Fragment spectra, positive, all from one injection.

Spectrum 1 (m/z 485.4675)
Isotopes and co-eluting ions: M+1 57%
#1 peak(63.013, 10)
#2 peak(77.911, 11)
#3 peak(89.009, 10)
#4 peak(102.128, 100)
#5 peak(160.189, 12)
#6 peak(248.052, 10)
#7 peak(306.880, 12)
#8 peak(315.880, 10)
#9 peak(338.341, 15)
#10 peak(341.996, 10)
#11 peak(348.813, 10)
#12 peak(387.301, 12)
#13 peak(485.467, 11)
Best ion formula, uncertain: C29H61N2O3+. A better scan would help confirm this. Estimated probability 0.70. RT 5.3 min. CE 21.
Peak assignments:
  m/z 102.128 C6H16N+
  m/z 338.341 C22H44NO+
  m/z 485.467 C29H61N2O3+ precursor

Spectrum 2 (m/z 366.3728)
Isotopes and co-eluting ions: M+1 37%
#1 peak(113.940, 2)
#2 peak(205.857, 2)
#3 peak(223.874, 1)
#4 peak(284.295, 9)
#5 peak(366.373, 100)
Best ion formula, uncertain: C24H48NO+. Estimated probability 0.87. RT 5.3 min. CE 21.
Peak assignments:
  m/z 284.295 C18H38NO+ loss of C6H10
  m/z 366.373 C24H48NO+ precursor

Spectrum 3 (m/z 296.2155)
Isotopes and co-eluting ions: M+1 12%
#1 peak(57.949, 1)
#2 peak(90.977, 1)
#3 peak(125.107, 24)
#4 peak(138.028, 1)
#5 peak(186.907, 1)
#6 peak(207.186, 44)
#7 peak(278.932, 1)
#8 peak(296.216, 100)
Formula candidates: C16H30N3S+, score 0.66. If C16H30N3S+: main product ions: 207.186 C13H23N2+, 125.107 C7H13N2+. RT 5.3 min. CE 21.

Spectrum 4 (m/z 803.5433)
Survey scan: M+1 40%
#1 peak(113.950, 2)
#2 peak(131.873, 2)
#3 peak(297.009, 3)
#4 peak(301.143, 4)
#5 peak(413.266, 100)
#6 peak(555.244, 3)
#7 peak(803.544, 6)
Best ion formula, uncertain: C48H76NaO8+. Estimated probability 0.51. RT 5.3 min. CE 21.
Peak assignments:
  m/z 413.266 C24H38NaO4+
  m/z 803.544 C48H76NaO8+ precursor

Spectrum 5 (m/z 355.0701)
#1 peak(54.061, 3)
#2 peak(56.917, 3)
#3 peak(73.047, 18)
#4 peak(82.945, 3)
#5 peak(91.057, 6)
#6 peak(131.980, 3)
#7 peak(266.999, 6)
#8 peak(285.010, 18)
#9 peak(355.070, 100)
Reads as siloxane background ion. Estimated probability 0.95. RT 5.4 min. CE 21.

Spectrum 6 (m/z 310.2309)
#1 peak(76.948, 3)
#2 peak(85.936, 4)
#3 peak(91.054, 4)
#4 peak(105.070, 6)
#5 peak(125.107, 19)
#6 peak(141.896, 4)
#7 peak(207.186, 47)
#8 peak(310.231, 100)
Best ion formula, uncertain: C17H32N3S+. A better scan would help confirm this. Estimated probability 0.72. RT 5.4 min. CE 21.
Peak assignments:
  m/z 91.054 C7H7+
  m/z 105.070 C8H9+
  m/z 125.107 C7H13N2+
  m/z 207.186 C13H23N2+
  m/z 310.231 C17H32N3S+ precursor

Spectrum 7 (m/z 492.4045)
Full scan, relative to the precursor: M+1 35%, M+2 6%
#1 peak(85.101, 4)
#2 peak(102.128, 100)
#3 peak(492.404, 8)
[M+H]+ of C30H53NO4; best candidate, uncertain: CCCCCCNC(=O)CCC(C)C1CCC2C3C(O)CC4CC(O)CCC4(C)C3CC(O)C12C. Estimated probability 0.51. RT 5.4 min. CE 21.
Ranked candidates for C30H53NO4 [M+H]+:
  CCCCCCNC(=O)CCC(C)C1CCC2C3C(O)CC4CC(O)CCC4(C)C3CC(O)C12C 0.51
  CCCCCCNC(=O)CCC(C)C1CCC2C3C(O)C(O)C4CC(O)CCC4(C)C3CCC12C (in silico) 0.04
  none of these 0.45
Peak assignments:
  m/z 102.128 C6H16N+
  m/z 492.404 C30H54NO4+ precursor

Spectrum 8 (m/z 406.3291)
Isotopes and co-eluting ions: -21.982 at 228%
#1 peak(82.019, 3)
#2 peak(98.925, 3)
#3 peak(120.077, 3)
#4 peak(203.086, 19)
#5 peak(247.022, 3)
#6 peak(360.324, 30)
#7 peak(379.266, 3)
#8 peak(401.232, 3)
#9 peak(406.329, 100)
Best ion formula, uncertain: C23H45NNaO3+. This ion alone may not settle the call. Estimated probability 0.89. RT 5.4 min. CE 21.
Peak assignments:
  m/z 120.077 C6H11NNa+
  m/z 360.324 C22H43NNaO+ loss of CH2O2
  m/z 406.329 C23H45NNaO3+ precursor

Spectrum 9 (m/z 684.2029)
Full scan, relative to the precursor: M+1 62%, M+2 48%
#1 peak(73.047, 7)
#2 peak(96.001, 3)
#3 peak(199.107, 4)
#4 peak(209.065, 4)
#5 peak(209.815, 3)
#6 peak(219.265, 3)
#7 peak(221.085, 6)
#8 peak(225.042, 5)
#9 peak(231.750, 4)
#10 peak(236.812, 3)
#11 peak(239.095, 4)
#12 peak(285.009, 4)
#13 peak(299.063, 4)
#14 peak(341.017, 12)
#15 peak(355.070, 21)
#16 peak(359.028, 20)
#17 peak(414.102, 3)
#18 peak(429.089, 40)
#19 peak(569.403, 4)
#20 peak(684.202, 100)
Reads as siloxane background ion. Estimated probability 0.95. RT 5.4 min. CE 21.

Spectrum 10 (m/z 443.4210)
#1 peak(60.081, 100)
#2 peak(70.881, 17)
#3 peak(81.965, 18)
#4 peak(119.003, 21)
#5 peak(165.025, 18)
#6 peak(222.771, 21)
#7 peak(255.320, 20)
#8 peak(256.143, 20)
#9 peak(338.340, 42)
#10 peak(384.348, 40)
Best ion formula, uncertain: C26H55N2O3+. A better scan would help confirm this. RT 5.4 min. CE 21.

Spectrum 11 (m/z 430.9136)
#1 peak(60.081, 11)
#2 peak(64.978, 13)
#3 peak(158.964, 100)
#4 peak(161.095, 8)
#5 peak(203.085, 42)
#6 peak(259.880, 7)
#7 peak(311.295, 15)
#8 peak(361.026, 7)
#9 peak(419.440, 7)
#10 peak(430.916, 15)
Reads as inorganic or metal-containing ion. A better scan would help confirm this. Estimated probability 0.78. The spectrum may be mixed. RT 5.4 min. CE 21.

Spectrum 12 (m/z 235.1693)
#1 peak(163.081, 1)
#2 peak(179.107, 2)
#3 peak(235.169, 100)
Likely formula C15H22O2 ([M+H]+, ion C15H23O2+). A better scan would help confirm this. Estimated probability 0.73. RT 5.4 min. CE 21.
Ranked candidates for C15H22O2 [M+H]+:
  3,5-Ditert-butyl-4-hydroxybenzaldehyde, CC(C)(C)c1cc(C=O)cc(C(C)(C)C)c1O 0.37
  none of these 0.63
Peak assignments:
  m/z 179.107 C11H15O2+ loss of C4H8
  m/z 235.169 C15H23O2+ precursor

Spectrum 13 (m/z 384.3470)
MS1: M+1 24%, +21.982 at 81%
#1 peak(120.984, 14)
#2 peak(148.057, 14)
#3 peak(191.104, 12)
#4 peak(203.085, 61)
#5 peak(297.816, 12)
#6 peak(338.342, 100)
Composition C23H46NO3+; not identified further. RT 5.4 min. CE 21.

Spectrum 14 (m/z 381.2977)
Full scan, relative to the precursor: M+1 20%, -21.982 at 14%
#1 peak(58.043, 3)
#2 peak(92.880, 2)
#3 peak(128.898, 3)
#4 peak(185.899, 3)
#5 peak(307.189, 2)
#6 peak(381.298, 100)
Composition C21H42NaO4+; not identified further. This ion alone may not settle the call. RT 5.4 min. CE 21.

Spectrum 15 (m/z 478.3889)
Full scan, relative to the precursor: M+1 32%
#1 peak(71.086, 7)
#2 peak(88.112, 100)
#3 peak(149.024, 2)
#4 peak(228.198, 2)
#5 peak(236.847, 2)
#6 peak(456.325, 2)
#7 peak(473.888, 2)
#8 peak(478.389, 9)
Best ion formula, uncertain: C29H52NO4+. Estimated probability 0.74. RT 5.4 min. CE 21.
Peak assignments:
  m/z 71.086 C5H11+
  m/z 88.112 C5H14N+
  m/z 478.389 C29H52NO4+ precursor

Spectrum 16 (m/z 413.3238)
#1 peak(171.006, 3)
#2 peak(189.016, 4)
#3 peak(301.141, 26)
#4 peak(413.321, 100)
Best ion formula, uncertain: C22H46NaO5+. This ion alone may not settle the call. The spectrum may be mixed. RT 5.4 min. CE 21.

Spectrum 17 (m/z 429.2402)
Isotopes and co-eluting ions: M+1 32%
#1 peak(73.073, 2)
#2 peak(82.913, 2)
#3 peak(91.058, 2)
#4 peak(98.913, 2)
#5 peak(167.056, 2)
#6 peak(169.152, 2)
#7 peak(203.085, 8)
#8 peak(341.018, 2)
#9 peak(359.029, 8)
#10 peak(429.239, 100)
Reads as siloxane background ion. A better scan would help confirm this. Estimated probability 0.93. RT 5.4 min. CE 21.

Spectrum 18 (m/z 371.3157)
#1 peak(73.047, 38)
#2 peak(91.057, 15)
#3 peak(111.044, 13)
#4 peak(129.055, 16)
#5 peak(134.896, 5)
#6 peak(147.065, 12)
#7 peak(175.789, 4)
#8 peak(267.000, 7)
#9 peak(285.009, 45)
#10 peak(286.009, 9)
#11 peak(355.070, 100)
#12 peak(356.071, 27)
Reads as siloxane background ion. Estimated probability 0.95. RT 5.4 min. CE 21.

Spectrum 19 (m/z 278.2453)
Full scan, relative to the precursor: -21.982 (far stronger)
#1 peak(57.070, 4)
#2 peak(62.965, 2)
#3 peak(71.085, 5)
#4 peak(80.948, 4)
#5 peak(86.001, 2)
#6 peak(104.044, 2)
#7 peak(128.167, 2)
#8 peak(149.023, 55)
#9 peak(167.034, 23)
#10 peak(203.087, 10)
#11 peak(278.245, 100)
Unknown. RT 5.4 min. CE 21.

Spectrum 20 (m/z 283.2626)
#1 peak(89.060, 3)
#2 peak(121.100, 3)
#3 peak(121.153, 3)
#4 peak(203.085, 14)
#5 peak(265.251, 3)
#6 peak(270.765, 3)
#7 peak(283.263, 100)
Best ion formula, uncertain: C18H35O2+. A better scan would help confirm this. RT 5.5 min. CE 21.

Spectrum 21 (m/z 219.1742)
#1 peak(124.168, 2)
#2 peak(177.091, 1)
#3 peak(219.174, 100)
Composition C15H23O+; not identified further. A better scan would help confirm this. RT 5.5 min. CE 21.

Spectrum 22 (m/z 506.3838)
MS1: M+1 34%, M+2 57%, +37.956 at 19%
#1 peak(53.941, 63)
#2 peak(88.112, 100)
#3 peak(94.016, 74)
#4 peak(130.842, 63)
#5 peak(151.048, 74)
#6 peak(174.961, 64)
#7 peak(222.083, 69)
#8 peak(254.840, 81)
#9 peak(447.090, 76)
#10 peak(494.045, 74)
Best ion formula, uncertain: C30H52NO5+. Some main peaks are unassigned, so the spectrum may be mixed. RT 5.5 min. CE 21.

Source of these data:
Organism or sample type: Homo sapiens; human cytomegalovirus
Acquired on: Thermo Orbitrap Exploris 240
Dose: 100 ug/mL
Method: positive mode, reversed phase C18
Material: cultured primary fibroblast cells
Strain: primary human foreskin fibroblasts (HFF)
Time: 72 hours post infection
Treatment: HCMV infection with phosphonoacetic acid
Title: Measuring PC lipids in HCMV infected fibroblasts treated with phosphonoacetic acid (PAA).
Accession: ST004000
